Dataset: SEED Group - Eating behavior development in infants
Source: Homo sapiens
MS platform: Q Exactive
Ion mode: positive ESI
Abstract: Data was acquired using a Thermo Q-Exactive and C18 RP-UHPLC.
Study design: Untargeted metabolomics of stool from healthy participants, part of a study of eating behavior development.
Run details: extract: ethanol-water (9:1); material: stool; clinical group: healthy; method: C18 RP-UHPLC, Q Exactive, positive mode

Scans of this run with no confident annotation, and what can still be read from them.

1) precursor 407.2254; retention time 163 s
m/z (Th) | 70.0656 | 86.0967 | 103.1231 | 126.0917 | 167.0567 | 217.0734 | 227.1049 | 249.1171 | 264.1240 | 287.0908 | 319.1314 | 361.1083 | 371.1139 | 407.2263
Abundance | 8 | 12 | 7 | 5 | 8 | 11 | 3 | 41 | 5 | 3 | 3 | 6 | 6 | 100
label | C4H8N+ | C5H12N+ | C5H15N2+ | C7H12NO+ | C6H7N4O2+ | - | C13H16NaO2+ | C6H18N4NaO5+ | C14H18NO4+ | - | - | - | - | precursor
Best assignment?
Ion C18H32N4NaO5+, likely [M+Na]+ of C18H32N4O5; structure open. This ion alone may not settle the call.

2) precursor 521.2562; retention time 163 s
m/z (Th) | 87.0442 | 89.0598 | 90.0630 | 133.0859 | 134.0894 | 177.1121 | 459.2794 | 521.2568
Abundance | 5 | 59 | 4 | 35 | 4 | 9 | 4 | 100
label | C4H7O2+ | C4H9O2+ | - | - | - | C8H17O4+ | - | precursor
What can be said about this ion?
Ion C22H42NaO12+, likely [M+Na]+ of C22H42O12; structure open. This ion alone may not settle the call.

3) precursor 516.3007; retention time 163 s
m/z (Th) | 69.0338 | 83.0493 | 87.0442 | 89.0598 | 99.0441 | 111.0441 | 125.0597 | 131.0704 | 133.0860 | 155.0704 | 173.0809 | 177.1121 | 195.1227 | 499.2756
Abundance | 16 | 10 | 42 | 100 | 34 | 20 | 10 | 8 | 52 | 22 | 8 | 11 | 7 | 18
label | C4H5O+ | C5H7O+ | C4H7O2+ | C4H9O2+ | C5H7O2+ | C6H7O2+ | C7H9O2+ | C6H11O3+ | - | C8H11O3+ | C8H13O4+ | C8H17O4+ | C8H19O5+ | C22H43O12+ (NH3 lost)
Which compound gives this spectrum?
Ion formula probably C22H46NO12+.
Chance of each structure for C22H42O12 [M+NH4]+: 28% OCCOCCOCCOCCOC1COC2C(OCCOCCOCCOCCO)COC12; 6% O=C(CCCCC(=O)OCCOCCOCCOCCO)OCCOCCOCCOCCO; 3% OCCOCCOCCOCCOCCOC1COC2C(OCCOCCOCCO)COC12 (in silico); 63% something else

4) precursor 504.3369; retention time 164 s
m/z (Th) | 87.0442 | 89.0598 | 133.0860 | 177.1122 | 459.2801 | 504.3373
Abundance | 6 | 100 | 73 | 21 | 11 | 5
label | C4H7O2+ | C4H9O2+ | - | C8H17O4+ | C20H43O11+ (C2H7N lost) | precursor
Which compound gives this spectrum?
Tentatively CCOCCOCCOCCOCCOCCOCCOCCOCCOCCOCCO (C22H46O11, [M+NH4]+).
Chance of each structure for C22H46O11 [M+NH4]+: 64% CCOCCOCCOCCOCCOCCOCCOCCOCCOCCOCCO; 3% OCCOCCOCCOCCOCCCCOCCOCCOCCOCCOCCO; 33% something else

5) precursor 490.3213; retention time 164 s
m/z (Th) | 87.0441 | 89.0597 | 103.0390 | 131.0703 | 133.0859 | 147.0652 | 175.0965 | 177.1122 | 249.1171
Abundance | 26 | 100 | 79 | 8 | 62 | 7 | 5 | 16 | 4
label | C4H7O2+ | C4H9O2+ | C4H7O3+ | C6H11O3+ | - | C6H11O4+ | C8H15O4+ | C8H17O4+ | -
What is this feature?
Tentatively COCCOCCOCCOCCOCCOCCOCCOCCOCCOCCO (C21H44O11, [M+NH4]+). Class: Organooxygen compounds.
Chance of each structure for C21H44O11 [M+NH4]+: 53% COCCOCCOCCOCCOCCOCCOCCOCCOCCOCCO; 47% something else

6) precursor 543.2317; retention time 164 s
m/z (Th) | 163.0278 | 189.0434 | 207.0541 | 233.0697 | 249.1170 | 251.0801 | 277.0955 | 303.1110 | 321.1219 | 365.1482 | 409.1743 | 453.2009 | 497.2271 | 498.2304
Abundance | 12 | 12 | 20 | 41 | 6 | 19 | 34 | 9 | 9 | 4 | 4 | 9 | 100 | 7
label | - | - | - | C13H10N2NaO+ | - | C13H12N2NaO2+ | C15H14N2NaO2+ | C17H16N2NaO2+ | C17H18N2NaO3+ | C19H22N2NaO4+ | - | - | C25H34N2NaO7+ (CH2O2 lost) | -
Annotation?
Ion formula probably C26H36N2NaO9+. This ion alone may not settle the call.

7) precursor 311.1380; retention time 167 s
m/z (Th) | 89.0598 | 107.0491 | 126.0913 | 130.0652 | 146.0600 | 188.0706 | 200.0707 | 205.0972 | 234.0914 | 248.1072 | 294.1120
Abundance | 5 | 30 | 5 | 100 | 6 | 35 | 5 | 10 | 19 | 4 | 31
label | - | C7H7O+ | C7H12NO+ | C9H8N+ | C9H8NO+ | C11H10NO2+ | C12H10NO2+ | C11H13N2O2+ | C16H12NO+ (C2H7NO2 lost) | C17H14NO+ (CH5NO2 lost) | C18H16NO3+ (NH3 lost)
Identity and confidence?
Tentatively O=C(O)C(Cc1c[nH]c2ccccc12)NCc1ccc(O)cc1 or a related isomer (C18H18N2O3, [M+H]+).
Chance of each structure for C18H18N2O3 [M+H]+: 31% O=C(O)C(Cc1c[nH]c2ccccc12)NCc1ccc(O)cc1; 69% something else

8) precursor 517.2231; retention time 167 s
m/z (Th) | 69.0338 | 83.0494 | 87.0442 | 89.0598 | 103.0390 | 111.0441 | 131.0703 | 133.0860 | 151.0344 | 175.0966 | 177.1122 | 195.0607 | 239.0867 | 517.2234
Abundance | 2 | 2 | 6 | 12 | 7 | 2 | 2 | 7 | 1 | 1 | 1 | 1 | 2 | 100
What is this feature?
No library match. Tentative formulas, best first: C19H37N2O14+ (94% of fragment height). If right, neutral C19H36N2O14, [M+H]+. Assuming C19H37N2O14+: fragments: 195.0607 C5H11N2O6+, 177.1122 C8H17O4+, 175.0966 C8H15O4+, 151.0344 C3H7N2O5+, 131.0703 C6H11O3+, 111.0441 C6H7O2+, 103.0390 C4H7O3+, 89.0598 C4H9O2+, 87.0442 C4H7O2+, 83.0494 C5H7O+, 69.0338 C4H5O+.

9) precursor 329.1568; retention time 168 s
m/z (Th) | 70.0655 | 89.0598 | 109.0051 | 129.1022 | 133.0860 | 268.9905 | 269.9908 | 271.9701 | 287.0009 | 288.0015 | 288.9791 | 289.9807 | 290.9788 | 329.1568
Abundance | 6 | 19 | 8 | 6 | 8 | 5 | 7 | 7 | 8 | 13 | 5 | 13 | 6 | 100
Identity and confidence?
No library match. No formula scored well. By mass alone: 89.0598 C4H9O2+, 70.0655 C4H8N+. Often a marker: 89.0598 (polyethylene glycol unit), 70.0655 (proline immonium); isomers are possible.

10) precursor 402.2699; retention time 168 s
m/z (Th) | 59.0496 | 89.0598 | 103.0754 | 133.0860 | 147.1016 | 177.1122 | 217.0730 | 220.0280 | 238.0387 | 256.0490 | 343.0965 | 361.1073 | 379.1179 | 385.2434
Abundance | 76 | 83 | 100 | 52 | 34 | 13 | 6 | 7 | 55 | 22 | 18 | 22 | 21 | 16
label | C3H7O+ | C4H9O2+ | C5H11O2+ | - | C7H15O3+ | C8H17O4+ | - | - | - | - | - | - | - | C17H37O9+ (NH3 lost)
Best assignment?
Tentatively COCCOCCOCCOCCOCCOCCOCCOCCO (C17H36O9, [M+NH4]+).
Chance of each structure for C17H36O9 [M+NH4]+: 66% COCCOCCOCCOCCOCCOCCOCCOCCO; 34% something else

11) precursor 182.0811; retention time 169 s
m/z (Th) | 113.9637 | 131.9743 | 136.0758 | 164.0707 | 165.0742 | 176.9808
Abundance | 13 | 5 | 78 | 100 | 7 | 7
label | - | - | C8H10NO+ (CH2O2 lost) | C9H10NO2+ (H2O lost) | - | -
Annotation?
Ion C9H12NO3+, likely [M+H]+ of C9H11NO3; structure open.

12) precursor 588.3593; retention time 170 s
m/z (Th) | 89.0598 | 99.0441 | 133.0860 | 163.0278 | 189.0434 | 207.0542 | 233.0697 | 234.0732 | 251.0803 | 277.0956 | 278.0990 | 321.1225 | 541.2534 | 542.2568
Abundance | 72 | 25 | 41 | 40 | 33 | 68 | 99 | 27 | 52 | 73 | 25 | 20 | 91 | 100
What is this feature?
The ion is C26H54NO13+. A better scan would help confirm this.

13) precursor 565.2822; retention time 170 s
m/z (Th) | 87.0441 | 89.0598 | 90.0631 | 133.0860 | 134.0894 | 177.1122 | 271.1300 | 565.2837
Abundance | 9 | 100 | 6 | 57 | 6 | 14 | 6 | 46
label | C4H7O2+ | C4H9O2+ | - | - | - | C8H17O4+ | - | precursor
What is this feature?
Ion C24H46NaO13+, likely [M+Na]+ of C24H46O13; structure open. This ion alone may not settle the call.

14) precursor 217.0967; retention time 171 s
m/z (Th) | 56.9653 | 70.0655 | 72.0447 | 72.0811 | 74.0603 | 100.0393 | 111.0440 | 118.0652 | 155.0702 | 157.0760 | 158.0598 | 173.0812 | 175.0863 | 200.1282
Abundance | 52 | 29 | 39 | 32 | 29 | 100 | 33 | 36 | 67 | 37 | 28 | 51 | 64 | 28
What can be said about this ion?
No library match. No formula scored well. Precursor loses C2H2O to 175.0863, C2H4O2 to 157.0760. By mass alone: 157.0760 C10H9N2+, 118.0652 C8H8N+, 74.0603 C3H8NO+, 72.0811 C4H10N+, 72.0447 C3H6NO+, 70.0655 C4H8N+. Often a marker: 70.0655 (proline immonium); isomers are possible.

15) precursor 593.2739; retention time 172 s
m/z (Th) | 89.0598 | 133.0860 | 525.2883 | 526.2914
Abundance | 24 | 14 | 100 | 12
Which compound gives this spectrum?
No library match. No formula scored well. By mass alone: 89.0598 C4H9O2+. Often a marker: 89.0598 (polyethylene glycol unit); isomers are possible.
